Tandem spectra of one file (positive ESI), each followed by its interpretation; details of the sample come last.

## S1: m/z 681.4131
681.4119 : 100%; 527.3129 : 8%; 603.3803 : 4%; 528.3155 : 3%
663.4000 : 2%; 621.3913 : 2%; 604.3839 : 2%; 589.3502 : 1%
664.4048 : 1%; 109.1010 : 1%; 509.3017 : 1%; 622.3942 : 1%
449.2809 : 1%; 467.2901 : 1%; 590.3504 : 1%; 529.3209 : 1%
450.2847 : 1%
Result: Likely Fucoxanthin, CC(=O)OC1CC(C)(C)C(=C=CC(C)=CC=CC(C)=CC=CC=C(C)C=CC=C(C)C(=O)CC23OC2(C)CC(O)CC3(C)C)C(C)(O)C1 (C42H58O6, [M+Na]+). Retention 1148 s.
Structure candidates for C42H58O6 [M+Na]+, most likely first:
Fucoxanthin, CC(=O)OC1CC(C)(C)C(=C=CC(C)=CC=CC(C)=CC=CC=C(C)C=CC=C(C)C(=O)CC23OC2(C)CC(O)CC3(C)C)C(C)(O)C1 (0.81)
CC(=O)OC1CC(C)(C)C2(C=CC(C)=CC=CC(C)=CC=CC=C(C)C=CC=C(C)C(=O)CC34OC3(C)CC(O)CC4(C)C)OC2(C)C1 (0.03)
none of these (0.16)
Peak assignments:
109.1010 C8H13+
449.2809 C31H38NaO+
509.3017 C33H42NaO3+
527.3129 C33H44NaO4+
603.3803 C40H52NaO3+ (loss of C2H6O3)
621.3913 C40H54NaO4+ (loss of C2H4O2)
663.4000 C42H56NaO5+ (loss of H2O)
681.4119 C42H58NaO6+ precursor

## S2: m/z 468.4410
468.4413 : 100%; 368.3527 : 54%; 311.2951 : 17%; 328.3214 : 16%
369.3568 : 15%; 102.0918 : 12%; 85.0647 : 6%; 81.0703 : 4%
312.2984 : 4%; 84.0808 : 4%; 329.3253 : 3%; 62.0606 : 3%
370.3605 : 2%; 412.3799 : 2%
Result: [M+H]+ of C29H57NO3; a weak lead is CCCCCCCCCCCCCCCCCC(=O)OCCN1C(C)(C)CC(O)CC1(C)C or something close to it. Retention 1119 s.
Structure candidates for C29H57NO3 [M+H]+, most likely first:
CCCCCCCCCCCCCCCCCC(=O)OCCN1C(C)(C)CC(O)CC1(C)C (0.69)
none of these (0.31)
Peak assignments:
62.0606 C2H8NO+
81.0703 C6H9+
84.0808 C5H10N+
85.0647 C5H9O+
102.0918 C5H12NO+
311.2951 C20H39O2+
328.3214 C20H42NO2+
368.3527 C23H46NO2+
468.4413 C29H58NO3+ precursor

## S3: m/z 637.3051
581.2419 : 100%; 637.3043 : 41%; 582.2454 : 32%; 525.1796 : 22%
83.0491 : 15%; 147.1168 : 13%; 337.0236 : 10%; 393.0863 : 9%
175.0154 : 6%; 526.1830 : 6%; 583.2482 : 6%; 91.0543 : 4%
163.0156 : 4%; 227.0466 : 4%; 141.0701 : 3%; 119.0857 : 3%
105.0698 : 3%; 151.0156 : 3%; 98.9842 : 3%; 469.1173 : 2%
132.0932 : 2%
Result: Tentative composition C33H51O8P2+. Retention 1123 s.
Peak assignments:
83.0491 C5H7O+
91.0543 C7H7+
147.1168 C11H15+
175.0154 C6H8O4P+
337.0236 C11H15O8P2+
393.0863 C15H23O8P2+
525.1796 C25H35O8P2+
581.2419 C29H43O8P2+ (loss of C4H8)
637.3043 C33H51O8P2+ precursor

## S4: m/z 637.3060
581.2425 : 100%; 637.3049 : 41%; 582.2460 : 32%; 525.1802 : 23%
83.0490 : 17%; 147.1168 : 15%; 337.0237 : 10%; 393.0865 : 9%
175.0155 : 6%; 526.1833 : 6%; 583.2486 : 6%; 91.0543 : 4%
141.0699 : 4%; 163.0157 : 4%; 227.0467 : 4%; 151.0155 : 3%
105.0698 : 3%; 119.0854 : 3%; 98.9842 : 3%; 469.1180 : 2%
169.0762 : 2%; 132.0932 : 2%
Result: Tentative composition C33H51O8P2+. Retention 1126 s.
Peak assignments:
83.0490 C5H7O+
91.0543 C7H7+
147.1168 C11H15+
175.0155 C6H8O4P+
337.0237 C11H15O8P2+
393.0865 C15H23O8P2+
525.1802 C25H35O8P2+
581.2425 C29H43O8P2+ (loss of C4H8)
637.3049 C33H51O8P2+ precursor

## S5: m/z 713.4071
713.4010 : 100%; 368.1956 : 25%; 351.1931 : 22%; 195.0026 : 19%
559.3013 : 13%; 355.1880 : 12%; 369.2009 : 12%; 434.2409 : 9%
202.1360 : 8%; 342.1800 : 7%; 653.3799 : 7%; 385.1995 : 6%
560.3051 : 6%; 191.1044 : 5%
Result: Tentative composition C42H58NaO8+. Retention 1087 s.
Peak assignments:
191.1044 C10H16NaO2+
202.1360 C14H18O+•
342.1800 C19H27NaO4+•
351.1931 C21H28NaO3+
355.1880 C20H28NaO4+
368.1956 C21H29NaO4+•
559.3013 C33H44NaO6+
653.3799 C40H54NaO6+ (loss of C2H4O2)
713.4010 C42H58NaO8+ precursor

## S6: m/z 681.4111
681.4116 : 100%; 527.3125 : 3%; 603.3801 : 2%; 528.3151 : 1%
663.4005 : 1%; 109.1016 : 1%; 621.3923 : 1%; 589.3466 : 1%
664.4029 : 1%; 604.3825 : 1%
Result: Likely Fucoxanthin, CC(=O)OC1CC(C)(C)C(=C=CC(C)=CC=CC(C)=CC=CC=C(C)C=CC=C(C)C(=O)CC23OC2(C)CC(O)CC3(C)C)C(C)(O)C1 (C42H58O6, [M+Na]+). Likely class: Prenol lipids. Retention 1145 s.
Structure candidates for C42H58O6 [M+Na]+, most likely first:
Fucoxanthin, CC(=O)OC1CC(C)(C)C(=C=CC(C)=CC=CC(C)=CC=CC=C(C)C=CC=C(C)C(=O)CC23OC2(C)CC(O)CC3(C)C)C(C)(O)C1 (0.80)
CC(=O)OC1CC(C)(C)C2(C=CC(C)=CC=CC(C)=CC=CC=C(C)C=CC=C(C)C(=O)CC34OC3(C)CC(O)CC4(C)C)OC2(C)C1 (0.03)
none of these (0.17)
Peak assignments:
109.1016 C8H13+
527.3125 C33H44NaO4+
603.3801 C40H52NaO3+ (loss of C2H6O3)
621.3923 C40H54NaO4+ (loss of C2H4O2)
663.4005 C42H56NaO5+ (loss of H2O)
681.4116 C42H58NaO6+ precursor

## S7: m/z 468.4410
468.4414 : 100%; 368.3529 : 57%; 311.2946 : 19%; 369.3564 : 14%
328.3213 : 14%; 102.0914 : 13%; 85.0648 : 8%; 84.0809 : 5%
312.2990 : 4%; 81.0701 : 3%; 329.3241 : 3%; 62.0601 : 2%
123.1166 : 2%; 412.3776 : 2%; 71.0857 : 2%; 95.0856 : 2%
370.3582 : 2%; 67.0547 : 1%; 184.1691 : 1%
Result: [M+H]+ of C29H57NO3; a weak lead is CCCCCCCCCCCCCCCCCC(=O)OCCN1C(C)(C)CC(O)CC1(C)C or something close to it. Likely class: Fatty Acyls. Retention 1122 s.
Structure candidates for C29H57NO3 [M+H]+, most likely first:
CCCCCCCCCCCCCCCCCC(=O)OCCN1C(C)(C)CC(O)CC1(C)C (0.61)
none of these (0.39)
Peak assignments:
62.0601 C2H8NO+
81.0701 C6H9+
84.0809 C5H10N+
85.0648 C5H9O+
102.0914 C5H12NO+
123.1166 C9H15+
311.2946 C20H39O2+
328.3213 C20H42NO2+
368.3529 C23H46NO2+
468.4414 C29H58NO3+ precursor

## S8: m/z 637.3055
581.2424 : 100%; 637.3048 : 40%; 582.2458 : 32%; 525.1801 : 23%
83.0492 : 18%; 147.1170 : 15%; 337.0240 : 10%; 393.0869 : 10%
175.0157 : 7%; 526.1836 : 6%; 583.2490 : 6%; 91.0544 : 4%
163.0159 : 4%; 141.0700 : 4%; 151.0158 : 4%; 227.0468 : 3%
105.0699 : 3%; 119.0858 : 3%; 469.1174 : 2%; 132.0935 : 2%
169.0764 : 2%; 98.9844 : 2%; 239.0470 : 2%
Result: Tentative composition C33H51O8P2+. Retention 1124 s.
Peak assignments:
83.0492 C5H7O+
91.0544 C7H7+
141.0700 C11H9+
147.1170 C11H15+
163.0159 C5H8O4P+
175.0157 C6H8O4P+
337.0240 C11H15O8P2+
393.0869 C15H23O8P2+
525.1801 C25H35O8P2+
581.2424 C29H43O8P2+ (loss of C4H8)
637.3048 C33H51O8P2+ precursor

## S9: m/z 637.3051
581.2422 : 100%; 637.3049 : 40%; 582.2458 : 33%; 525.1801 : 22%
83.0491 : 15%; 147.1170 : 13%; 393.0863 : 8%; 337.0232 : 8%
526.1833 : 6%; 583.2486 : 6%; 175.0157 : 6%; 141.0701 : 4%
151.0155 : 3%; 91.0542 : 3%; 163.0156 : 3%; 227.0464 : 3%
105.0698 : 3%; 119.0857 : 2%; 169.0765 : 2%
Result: Tentative composition C33H51O8P2+. Retention 1122 s.
Peak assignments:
83.0491 C5H7O+
147.1170 C11H15+
175.0157 C6H8O4P+
337.0232 C11H15O8P2+
393.0863 C15H23O8P2+
525.1801 C25H35O8P2+
581.2422 C29H43O8P2+ (loss of C4H8)
637.3049 C33H51O8P2+ precursor

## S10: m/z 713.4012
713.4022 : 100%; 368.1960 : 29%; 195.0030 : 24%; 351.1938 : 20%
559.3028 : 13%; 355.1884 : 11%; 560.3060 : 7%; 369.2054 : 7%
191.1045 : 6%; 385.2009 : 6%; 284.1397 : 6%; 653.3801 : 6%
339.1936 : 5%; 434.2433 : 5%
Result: Tentative composition C42H58NaO8+. This scan alone may not settle the call. Retention 1085 s.
Peak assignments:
191.1045 C10H16NaO2+
339.1936 C20H28NaO3+
351.1938 C21H28NaO3+
355.1884 C20H28NaO4+
368.1960 C21H29NaO4+•
434.2433 C26H35NaO4+•
559.3028 C33H44NaO6+
653.3801 C40H54NaO6+ (loss of C2H4O2)
713.4022 C42H58NaO8+ precursor

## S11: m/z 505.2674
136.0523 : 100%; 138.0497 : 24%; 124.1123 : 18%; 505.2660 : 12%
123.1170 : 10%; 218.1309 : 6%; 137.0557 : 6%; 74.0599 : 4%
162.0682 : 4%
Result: Small ions: 124.1123 C8H14N+, 123.1170 C9H15+. No formula scored well. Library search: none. Retention 1090 s.

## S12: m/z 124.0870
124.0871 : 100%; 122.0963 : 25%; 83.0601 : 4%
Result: Tentative composition C6H10N3+. Retention 1132 s.

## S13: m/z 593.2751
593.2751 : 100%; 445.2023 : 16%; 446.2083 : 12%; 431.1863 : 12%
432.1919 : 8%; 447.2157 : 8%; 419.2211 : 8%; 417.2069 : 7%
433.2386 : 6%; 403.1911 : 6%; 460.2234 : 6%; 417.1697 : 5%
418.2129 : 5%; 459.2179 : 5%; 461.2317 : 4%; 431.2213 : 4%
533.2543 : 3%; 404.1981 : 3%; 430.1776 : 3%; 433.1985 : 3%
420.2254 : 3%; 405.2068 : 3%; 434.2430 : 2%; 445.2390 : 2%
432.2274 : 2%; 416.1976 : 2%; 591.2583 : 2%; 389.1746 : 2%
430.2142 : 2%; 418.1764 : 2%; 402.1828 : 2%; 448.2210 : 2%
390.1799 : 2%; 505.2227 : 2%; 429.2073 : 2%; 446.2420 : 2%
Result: Ion C35H37N4O5+, likely [M+H]+ of C35H36N4O5; structure open. Likely class: Tetrapyrroles and derivatives. Retention 1155 s.
Peak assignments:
390.1799 C23H24N3O3+
402.1828 C24H24N3O3+
404.1981 C24H26N3O3+
416.1976 C25H26N3O3+
418.1764 C24H24N3O4+
418.2129 C25H28N3O3+
419.2211 C27H31O4+
430.1776 C25H24N3O4+
430.2142 C26H28N3O3+
431.2213 C28H31O4+
432.1919 C25H26N3O4+
432.2274 C26H30N3O3+
433.1985 C25H27N3O4+•
446.2083 C26H28N3O4+
460.2234 C27H30N3O4+
461.2317 C29H33O5+
505.2227 C31H29N4O3+ (loss of C4H8O2)
533.2543 C33H33N4O3+ (loss of C2H4O2)
593.2751 C35H37N4O5+ precursor

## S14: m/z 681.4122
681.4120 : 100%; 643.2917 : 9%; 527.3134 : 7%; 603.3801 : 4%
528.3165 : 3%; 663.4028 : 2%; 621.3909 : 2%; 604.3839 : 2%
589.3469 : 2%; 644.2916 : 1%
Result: Composition C42H58NaO6+; not identified further. Retention 1137 s.

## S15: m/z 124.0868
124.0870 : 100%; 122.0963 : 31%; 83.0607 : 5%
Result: Tentative composition C6H10N3+. Retention 1156 s.

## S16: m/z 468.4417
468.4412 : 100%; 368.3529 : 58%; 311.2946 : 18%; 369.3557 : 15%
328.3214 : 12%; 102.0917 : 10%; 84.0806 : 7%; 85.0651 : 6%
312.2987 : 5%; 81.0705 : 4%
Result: [M+H]+ of C29H57NO3; a weak lead is CCCCCCCCCCCCCCCCCC(=O)OCCN1C(C)(C)CC(O)CC1(C)C or something close to it. Likely class: Fatty Acyls. Retention 1118 s.
Structure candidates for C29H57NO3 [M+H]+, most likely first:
CCCCCCCCCCCCCCCCCC(=O)OCCN1C(C)(C)CC(O)CC1(C)C (0.61)
none of these (0.39)
Peak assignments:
81.0705 C6H9+
84.0806 C5H10N+
85.0651 C5H9O+
102.0917 C5H12NO+
311.2946 C20H39O2+
328.3214 C20H42NO2+
368.3529 C23H46NO2+
468.4412 C29H58NO3+ precursor

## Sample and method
Organism or sample type: Pseudo-nitzschia multistriata
Acquired on: Bruker Daltonics maXis series
Material: cell pellet endo-metabolites
Medium: artificial sea water
Data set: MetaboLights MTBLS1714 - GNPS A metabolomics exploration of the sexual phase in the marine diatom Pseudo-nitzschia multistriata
Tags: GNPS Metabolomics MetaboLights
